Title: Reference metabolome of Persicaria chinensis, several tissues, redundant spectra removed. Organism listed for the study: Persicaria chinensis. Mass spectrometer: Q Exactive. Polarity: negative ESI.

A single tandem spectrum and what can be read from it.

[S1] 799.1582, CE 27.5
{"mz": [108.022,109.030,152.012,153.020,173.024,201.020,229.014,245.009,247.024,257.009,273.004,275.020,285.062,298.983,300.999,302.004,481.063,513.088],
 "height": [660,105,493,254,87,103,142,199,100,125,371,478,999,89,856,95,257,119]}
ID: Best ion formula, uncertain: C33H35O23-.
Peaks:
  m/z 108.022 C6H4O2-•
  m/z 109.030 C6H5O2-
  m/z 152.012 C7H4O4-•
  m/z 153.020 C7H5O4-
  m/z 275.020 C13H7O7-
  m/z 285.062 C12H13O8-
  m/z 481.063 C20H17O14-
  m/z 513.088 C21H21O15-
